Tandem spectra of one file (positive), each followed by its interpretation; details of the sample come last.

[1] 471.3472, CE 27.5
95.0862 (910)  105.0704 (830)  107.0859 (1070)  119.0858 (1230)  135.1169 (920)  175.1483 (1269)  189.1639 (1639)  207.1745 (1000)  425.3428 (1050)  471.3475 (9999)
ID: [M+H]+ of C30H46O4, probably enoxolone, CC1(C(=O)O)CCC2(C)CCC3(C)C(=CC(=O)C4C5(C)CCC(O)C(C)(C)C5CCC43C)C2C1. Class: Prenol lipids. Confidence 0.85.
Peaks: 471.3475 C30H47O4+ precursor; 425.3428 C29H45O2+; 207.1745 C14H23O+; 189.1639 C14H21+; 175.1483 C13H19+; 135.1169 C10H15+; 119.0858 C9H11+; 107.0859 C8H11+; 105.0704 C8H9+; 95.0862 C7H11+
Candidates for C30H46O4 [M+H]+, with the chance of each: enoxolone, CC1(C(=O)O)CCC2(C)CCC3(C)C(=CC(=O)C4C5(C)CCC(O)C(C)(C)C5CCC43C)C2C1 (85%); other (15%)

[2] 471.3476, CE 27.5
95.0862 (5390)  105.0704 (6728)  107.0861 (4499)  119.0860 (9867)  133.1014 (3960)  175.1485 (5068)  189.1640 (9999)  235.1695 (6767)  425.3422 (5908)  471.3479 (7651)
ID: [M+H]+ of C30H46O4, probably enoxolone, CC1(C(=O)O)CCC2(C)CCC3(C)C(=CC(=O)C4C5(C)CCC(O)C(C)(C)C5CCC43C)C2C1. Confidence 0.85.
Peaks: 471.3479 C30H47O4+ precursor; 425.3422 C29H45O2+; 235.1695 C15H23O2+; 189.1640 C14H21+; 175.1485 C13H19+; 133.1014 C10H13+; 119.0860 C9H11+; 107.0861 C8H11+; 105.0704 C8H9+; 95.0862 C7H11+
Candidates for C30H46O4 [M+H]+, with the chance of each: enoxolone, CC1(C(=O)O)CCC2(C)CCC3(C)C(=CC(=O)C4C5(C)CCC(O)C(C)(C)C5CCC43C)C2C1 (85%); other (15%)

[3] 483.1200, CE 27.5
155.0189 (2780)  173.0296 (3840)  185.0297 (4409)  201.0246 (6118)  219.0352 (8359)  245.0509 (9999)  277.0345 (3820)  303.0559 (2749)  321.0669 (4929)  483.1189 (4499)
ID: Precursor loses C6H10O5 to 321.0669, C6H12O6 to 303.0559. Candidate ion formulas, none certain: C22H24N2NaO7S+ (score 0.16, explains 92%). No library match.

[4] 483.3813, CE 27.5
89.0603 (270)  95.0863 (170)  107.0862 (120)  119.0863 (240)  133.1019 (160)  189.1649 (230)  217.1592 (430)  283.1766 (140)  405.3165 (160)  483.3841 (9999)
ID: Tentative composition C30H52NaO3+. Confidence 0.59.
Peaks: 483.3841 C30H52NaO3+ precursor; 217.1592 C15H21O+; 189.1649 C14H21+; 133.1019 C10H13+; 119.0863 C9H11+; 107.0862 C8H11+; 95.0863 C7H11+

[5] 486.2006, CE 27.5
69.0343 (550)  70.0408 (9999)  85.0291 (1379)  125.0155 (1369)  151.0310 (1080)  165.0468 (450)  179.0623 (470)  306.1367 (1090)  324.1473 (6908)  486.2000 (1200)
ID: Tentatively CC(C)(COC1OC(CO)C(O)C(O)C1O)C(O)(CCc1ccc(Cl)cc1)Cn1cncn1 or a related isomer (C22H32ClN3O7, [M+H]+). Confidence 0.64.
Peaks: 486.2000 C22H33ClN3O7+ precursor; 324.1473 C16H23ClN3O2+; 306.1367 C16H21ClN3O+; 179.0623 C11H12Cl+; 165.0468 C10H10Cl+; 151.0310 C9H8Cl+; 125.0155 C7H6Cl+; 85.0291 C4H5O2+; 69.0343 C4H5O+
Candidates for C22H32ClN3O7 [M+H]+, with the chance of each: CC(C)(COC1OC(CO)C(O)C(O)C1O)C(O)(CCc1ccc(Cl)cc1)Cn1cncn1 (64%); CC(C)(CO)C(CCc1ccc(Cl)cc1)(Cn1cncn1)OC1OC(CO)C(O)C(O)C1O (in silico) (4%); other (32%)

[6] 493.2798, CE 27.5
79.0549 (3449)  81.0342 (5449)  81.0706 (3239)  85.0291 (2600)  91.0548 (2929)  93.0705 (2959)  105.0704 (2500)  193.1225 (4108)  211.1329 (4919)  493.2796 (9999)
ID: Tentative composition C27H41O8+. Confidence 0.81.
Peaks: 493.2796 C27H41O8+ precursor; 211.1329 C12H19O3+; 193.1225 C12H17O2+; 105.0704 C8H9+; 93.0705 C7H9+; 91.0548 C7H7+; 85.0291 C4H5O2+; 81.0706 C6H9+; 81.0342 C5H5O+; 79.0549 C6H7+

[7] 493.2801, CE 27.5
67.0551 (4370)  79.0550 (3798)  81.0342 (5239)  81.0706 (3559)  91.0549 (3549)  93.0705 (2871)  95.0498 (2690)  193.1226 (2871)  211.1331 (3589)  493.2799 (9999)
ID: Tentative composition C27H41O8+. Confidence 0.81.
Peaks: 493.2799 C27H41O8+ precursor; 211.1331 C12H19O3+; 193.1226 C12H17O2+; 95.0498 C6H7O+; 93.0705 C7H9+; 91.0549 C7H7+; 81.0706 C6H9+; 81.0342 C5H5O+; 79.0550 C6H7+; 67.0551 C5H7+

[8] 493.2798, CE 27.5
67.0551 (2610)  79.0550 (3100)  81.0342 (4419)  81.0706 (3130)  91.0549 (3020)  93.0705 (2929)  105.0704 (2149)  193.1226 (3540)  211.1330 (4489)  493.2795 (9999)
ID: Tentative composition C27H41O8+. Confidence 0.81.
Peaks: 493.2795 C27H41O8+ precursor; 211.1330 C12H19O3+; 193.1226 C12H17O2+; 105.0704 C8H9+; 93.0705 C7H9+; 91.0549 C7H7+; 81.0706 C6H9+; 81.0342 C5H5O+; 79.0550 C6H7+; 67.0551 C5H7+

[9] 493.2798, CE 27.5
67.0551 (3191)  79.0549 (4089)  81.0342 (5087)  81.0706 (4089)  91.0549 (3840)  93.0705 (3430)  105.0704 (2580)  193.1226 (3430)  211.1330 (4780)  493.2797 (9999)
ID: Tentative composition C27H41O8+. Confidence 0.81.
Peaks: 493.2797 C27H41O8+ precursor; 211.1330 C12H19O3+; 193.1226 C12H17O2+; 105.0704 C8H9+; 93.0705 C7H9+; 91.0549 C7H7+; 81.0706 C6H9+; 81.0342 C5H5O+; 79.0549 C6H7+; 67.0551 C5H7+

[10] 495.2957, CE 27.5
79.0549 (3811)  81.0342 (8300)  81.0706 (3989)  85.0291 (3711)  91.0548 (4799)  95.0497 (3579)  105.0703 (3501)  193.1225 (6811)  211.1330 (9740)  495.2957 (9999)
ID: Tentative composition C27H43O8+. Confidence 0.83.
Peaks: 495.2957 C27H43O8+ precursor; 211.1330 C12H19O3+; 193.1225 C12H17O2+; 105.0703 C8H9+; 95.0497 C6H7O+; 91.0548 C7H7+; 85.0291 C4H5O2+; 81.0706 C6H9+; 81.0342 C5H5O+; 79.0549 C6H7+

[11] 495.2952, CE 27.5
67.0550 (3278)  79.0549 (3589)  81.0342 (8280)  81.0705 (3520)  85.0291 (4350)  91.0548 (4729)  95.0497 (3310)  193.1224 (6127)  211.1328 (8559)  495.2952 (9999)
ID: Tentative composition C27H43O8+. Confidence 0.83.
Peaks: 495.2952 C27H43O8+ precursor; 211.1328 C12H19O3+; 193.1224 C12H17O2+; 95.0497 C6H7O+; 91.0548 C7H7+; 85.0291 C4H5O2+; 81.0705 C6H9+; 81.0342 C5H5O+; 79.0549 C6H7+; 67.0550 C5H7+

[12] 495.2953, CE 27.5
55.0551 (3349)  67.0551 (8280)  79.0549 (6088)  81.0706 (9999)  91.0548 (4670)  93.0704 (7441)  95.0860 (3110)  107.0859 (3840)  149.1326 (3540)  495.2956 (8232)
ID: Tentative composition C27H43O8+. Confidence 0.81.
Peaks: 495.2956 C27H43O8+ precursor; 149.1326 C11H17+; 107.0859 C8H11+; 95.0860 C7H11+; 93.0704 C7H9+; 91.0548 C7H7+; 81.0706 C6H9+; 79.0549 C6H7+; 67.0551 C5H7+; 55.0551 C4H7+

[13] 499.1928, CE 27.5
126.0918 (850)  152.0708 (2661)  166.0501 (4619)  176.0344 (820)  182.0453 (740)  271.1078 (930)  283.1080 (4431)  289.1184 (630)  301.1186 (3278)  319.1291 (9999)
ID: Ion C22H31N2O11+, likely [M+H]+ of C22H30N2O11; structure open. Confidence 0.83.
Peaks: 319.1291 C16H19N2O5+; 301.1186 C16H17N2O4+; 289.1184 C15H17N2O4+; 271.1078 C15H15N2O3+; 182.0453 C8H8NO4+; 176.0344 C9H6NO3+; 166.0501 C8H8NO3+; 152.0708 C8H10NO2+; 126.0918 C7H12NO+

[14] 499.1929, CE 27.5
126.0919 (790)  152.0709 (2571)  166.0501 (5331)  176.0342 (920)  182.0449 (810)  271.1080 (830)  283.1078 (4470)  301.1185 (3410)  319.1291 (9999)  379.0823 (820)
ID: Ion C22H31N2O11+, likely [M+H]+ of C22H30N2O11; structure open. Confidence 0.83.
Peaks: 319.1291 C16H19N2O5+; 301.1185 C16H17N2O4+; 271.1080 C15H15N2O3+; 182.0449 C8H8NO4+; 176.0342 C9H6NO3+; 166.0501 C8H8NO3+; 152.0709 C8H10NO2+; 126.0919 C7H12NO+

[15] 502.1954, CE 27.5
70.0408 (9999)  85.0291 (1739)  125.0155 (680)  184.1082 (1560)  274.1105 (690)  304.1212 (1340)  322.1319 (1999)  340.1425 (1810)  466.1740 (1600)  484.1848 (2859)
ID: Precursor loses H2O to 484.1848, 2 H2O to 466.1740, C6H10O5 to 340.1425, C6H12O6 to 322.1319. Low-mass fragments fit 85.0291 C4H5O2+. No formula scored well. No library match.

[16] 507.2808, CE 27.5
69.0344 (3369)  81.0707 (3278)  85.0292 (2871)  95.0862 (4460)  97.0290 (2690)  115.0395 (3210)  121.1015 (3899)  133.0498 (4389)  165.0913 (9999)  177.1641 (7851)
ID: Ion C24H43O11+, likely [M+H]+ of C24H42O11; structure open. Confidence 0.82.
Peaks: 177.1641 C13H21+; 165.0913 C10H13O2+; 133.0498 C5H9O4+; 121.1015 C9H13+; 115.0395 C5H7O3+; 97.0290 C5H5O2+; 95.0862 C7H11+; 85.0292 C4H5O2+; 81.0707 C6H9+; 69.0344 C4H5O+

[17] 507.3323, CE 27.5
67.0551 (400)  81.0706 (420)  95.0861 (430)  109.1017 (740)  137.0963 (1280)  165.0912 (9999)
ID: Tentative composition C29H47O7+. Class: Prenol lipids. Confidence 0.87.
Peaks: 165.0912 C10H13O2+; 137.0963 C9H13O+; 109.1017 C8H13+; 95.0861 C7H11+; 81.0706 C6H9+; 67.0551 C5H7+

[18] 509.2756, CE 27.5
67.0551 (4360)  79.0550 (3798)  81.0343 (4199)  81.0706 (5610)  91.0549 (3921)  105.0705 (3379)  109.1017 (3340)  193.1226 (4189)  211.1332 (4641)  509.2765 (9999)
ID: Tentative composition C27H41O9+. Confidence 0.79.
Peaks: 509.2765 C27H41O9+ precursor; 211.1332 C12H19O3+; 193.1226 C12H17O2+; 109.1017 C8H13+; 105.0705 C8H9+; 91.0549 C7H7+; 81.0706 C6H9+; 81.0343 C5H5O+; 79.0550 C6H7+; 67.0551 C5H7+

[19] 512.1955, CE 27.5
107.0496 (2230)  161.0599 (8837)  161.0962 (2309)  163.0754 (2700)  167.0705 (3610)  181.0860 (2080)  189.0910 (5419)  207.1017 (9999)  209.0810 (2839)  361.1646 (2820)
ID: Candidate ion formulas, none certain: C24H34NO9S+ (score 0.70, explains 100%). Assuming C24H34NO9S+: peaks explained: 361.1646 C20H25O6+, 209.0810 C11H13O4+, 207.1017 C12H15O3+, 189.0910 C12H13O2+, 181.0860 C10H13O3+, 167.0705 C9H11O3+, 163.0754 C10H11O2+, 161.0962 C11H13O+, 161.0599 C10H9O2+, 107.0496 C7H7O+. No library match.

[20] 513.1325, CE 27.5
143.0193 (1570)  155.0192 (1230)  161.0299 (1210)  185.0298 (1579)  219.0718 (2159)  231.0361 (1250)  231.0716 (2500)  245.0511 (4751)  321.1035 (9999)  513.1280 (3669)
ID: Candidate ion formulas, none certain: C25H25N2O8S+ (score 0.15, explains 84%). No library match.

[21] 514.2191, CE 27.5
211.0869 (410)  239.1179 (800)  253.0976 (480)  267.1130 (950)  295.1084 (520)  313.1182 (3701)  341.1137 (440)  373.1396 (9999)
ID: Candidate ion formulas, none certain: C26H32N3O8+ (score 0.26, explains 94%). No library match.

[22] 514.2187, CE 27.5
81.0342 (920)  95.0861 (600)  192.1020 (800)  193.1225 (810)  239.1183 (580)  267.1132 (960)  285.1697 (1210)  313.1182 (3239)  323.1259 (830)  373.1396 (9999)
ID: Candidate ion formulas, none certain: C26H32N3O8+ (score 0.66, explains 92%). The first would be C26H31N3O8 as [M+H]+. Assuming C26H32N3O8+: fragment formulas: 373.1396 C19H21N2O6+, 313.1182 C17H17N2O4+, 285.1697 C15H25O5+, 267.1132 C16H15N2O2+, 239.1183 C15H15N2O+, 193.1225 C12H17O2+, 192.1020 C11H14NO2+, 95.0861 C7H11+, 81.0342 C5H5O+. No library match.

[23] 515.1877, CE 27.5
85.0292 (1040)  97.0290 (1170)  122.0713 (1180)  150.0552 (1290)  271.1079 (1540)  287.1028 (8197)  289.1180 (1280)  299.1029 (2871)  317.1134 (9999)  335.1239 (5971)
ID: Precursor loses C6H12O6 to 335.1239. Low-mass fragments fit 122.0713 C6H8N3+, 97.0290 C5H5O2+, 85.0292 C4H5O2+. No formula scored well. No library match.

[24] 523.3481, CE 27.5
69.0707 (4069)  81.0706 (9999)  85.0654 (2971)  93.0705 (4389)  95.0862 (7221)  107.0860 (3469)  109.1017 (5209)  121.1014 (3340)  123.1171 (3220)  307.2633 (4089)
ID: Low-mass fragments fit 123.1171 C9H15+, 121.1014 C9H13+, 109.1017 C8H13+, 107.0860 C8H11+, 95.0862 C7H11+, 93.0705 C7H9+, 85.0654 C5H9O+, 81.0706 C6H9+. No formula scored well. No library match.

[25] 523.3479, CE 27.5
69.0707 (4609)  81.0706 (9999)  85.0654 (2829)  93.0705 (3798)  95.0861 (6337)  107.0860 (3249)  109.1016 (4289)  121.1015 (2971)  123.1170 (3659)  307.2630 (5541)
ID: Low-mass fragments fit 123.1170 C9H15+, 121.1015 C9H13+, 109.1016 C8H13+, 107.0860 C8H11+, 95.0861 C7H11+, 93.0705 C7H9+, 85.0654 C5H9O+, 81.0706 C6H9+. No formula scored well. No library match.

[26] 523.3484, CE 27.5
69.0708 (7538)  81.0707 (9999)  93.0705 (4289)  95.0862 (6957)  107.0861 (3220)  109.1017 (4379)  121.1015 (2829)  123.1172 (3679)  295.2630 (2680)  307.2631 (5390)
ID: Low-mass fragments fit 123.1172 C9H15+, 121.1015 C9H13+, 109.1017 C8H13+, 107.0861 C8H11+, 95.0862 C7H11+, 93.0705 C7H9+, 81.0707 C6H9+. No formula scored well. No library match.

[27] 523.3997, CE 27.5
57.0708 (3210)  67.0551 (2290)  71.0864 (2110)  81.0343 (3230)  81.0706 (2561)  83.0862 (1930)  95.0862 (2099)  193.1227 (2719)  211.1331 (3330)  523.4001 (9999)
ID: Tentative composition C31H55O6+. Confidence 0.81.
Peaks: 523.4001 C31H55O6+ precursor; 211.1331 C12H19O3+; 193.1227 C12H17O2+; 95.0862 C7H11+; 83.0862 C6H11+; 81.0706 C6H9+; 81.0343 C5H5O+; 71.0864 C5H11+; 67.0551 C5H7+; 57.0708 C4H9+

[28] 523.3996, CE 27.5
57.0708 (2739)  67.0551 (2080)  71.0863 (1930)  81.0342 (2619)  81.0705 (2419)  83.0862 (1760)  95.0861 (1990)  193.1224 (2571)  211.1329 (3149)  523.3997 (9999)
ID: Tentative composition C31H55O6+. Confidence 0.81.
Peaks: 523.3997 C31H55O6+ precursor; 211.1329 C12H19O3+; 193.1224 C12H17O2+; 95.0861 C7H11+; 83.0862 C6H11+; 81.0705 C6H9+; 81.0342 C5H5O+; 71.0863 C5H11+; 67.0551 C5H7+; 57.0708 C4H9+

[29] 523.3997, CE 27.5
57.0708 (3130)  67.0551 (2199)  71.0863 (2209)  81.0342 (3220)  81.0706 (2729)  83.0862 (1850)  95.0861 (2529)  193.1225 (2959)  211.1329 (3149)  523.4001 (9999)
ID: Tentative composition C31H55O6+. Confidence 0.81.
Peaks: 523.4001 C31H55O6+ precursor; 211.1329 C12H19O3+; 193.1225 C12H17O2+; 95.0861 C7H11+; 83.0862 C6H11+; 81.0706 C6H9+; 81.0342 C5H5O+; 71.0863 C5H11+; 67.0551 C5H7+; 57.0708 C4H9+

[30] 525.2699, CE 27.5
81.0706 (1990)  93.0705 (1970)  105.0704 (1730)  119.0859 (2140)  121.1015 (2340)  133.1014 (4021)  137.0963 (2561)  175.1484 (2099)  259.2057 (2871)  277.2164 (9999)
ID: Tentative composition C27H41O10+. Confidence 0.81.
Peaks: 277.2164 C18H29O2+; 259.2057 C18H27O+; 175.1484 C13H19+; 137.0963 C9H13O+; 133.1014 C10H13+; 121.1015 C9H13+; 119.0859 C9H11+; 105.0704 C8H9+; 93.0705 C7H9+; 81.0706 C6H9+

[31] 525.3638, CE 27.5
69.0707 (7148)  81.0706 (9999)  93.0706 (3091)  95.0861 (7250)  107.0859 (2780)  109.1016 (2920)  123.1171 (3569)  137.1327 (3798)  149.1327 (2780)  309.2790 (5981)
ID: Low-mass fragments fit 149.1327 C11H17+, 137.1327 C10H17+, 123.1171 C9H15+, 109.1016 C8H13+, 107.0859 C8H11+, 95.0861 C7H11+, 93.0706 C7H9+, 81.0706 C6H9+. No formula scored well. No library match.

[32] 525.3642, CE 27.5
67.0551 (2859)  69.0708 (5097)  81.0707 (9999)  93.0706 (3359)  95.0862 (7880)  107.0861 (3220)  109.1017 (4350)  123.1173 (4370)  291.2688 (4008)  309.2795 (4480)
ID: Low-mass fragments fit 123.1173 C9H15+, 109.1017 C8H13+, 107.0861 C8H11+, 95.0862 C7H11+, 93.0706 C7H9+, 81.0707 C6H9+. No formula scored well. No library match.

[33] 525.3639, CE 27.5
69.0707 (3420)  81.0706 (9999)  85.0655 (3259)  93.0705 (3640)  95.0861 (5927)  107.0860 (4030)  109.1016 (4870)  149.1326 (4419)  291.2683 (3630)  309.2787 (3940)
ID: Candidate ion formulas, none certain: C26H53O10+ (score 0.65, explains 80%). The first would be C26H52O10 as [M+H]+. Assuming C26H53O10+: peaks explained: 149.1326 C11H17+, 109.1016 C8H13+, 107.0860 C8H11+, 95.0861 C7H11+, 93.0705 C7H9+, 85.0655 C5H9O+, 81.0706 C6H9+, 69.0707 C5H9+. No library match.

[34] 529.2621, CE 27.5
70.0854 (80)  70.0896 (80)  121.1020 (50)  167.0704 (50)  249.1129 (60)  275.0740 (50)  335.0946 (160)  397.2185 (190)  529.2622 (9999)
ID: Tentative composition C24H42NaO11+. Confidence 0.74.
Peaks: 529.2622 C24H42NaO11+ precursor; 335.0946 C11H20NaO10+; 275.0740 C9H16NaO8+; 249.1129 C14H17O4+; 167.0704 C9H11O3+; 121.1020 C9H13+
Candidates for C24H42O11 [M+Na]+, with the chance of each: CC(O)C=CC1C(C)CC(OC2OC(COC3OCC(O)(CO)C3O)C(O)C(O)C2O)CC1(C)C (20%); CC(O)C=CC1C(C)CC(OC2OC(COC3OCC(O)C(O)C3O)C(O)C(O)C2O)CC1(C)C (8%); CC(O)C=CC1C(C)CC(OC2OC(COC3OC(CO)C(O)C3O)C(O)C(O)C2O)CC1(C)C (8%); CC(O)C=CC1C(C)CC(OC2OC(CO)C(O)C(O)C2OC2OCC(O)(CO)C2O)CC1(C)C (8%); 5-Megastigmene-3,9-diol 9-[apiosyl-(1->6)-glucoside], CC1=C(CCC(C)OC2OC(COC3OCC(O)(CO)C3O)C(O)C(O)C2O)C(C)(C)CC(O)C1 (7%); other (49%)

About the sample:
Study organism: Camellia sinensis
Instrument: Q Exactive
Data set: Reference metabolome of Camellia sinensis, several tissues, redundant spectra removed
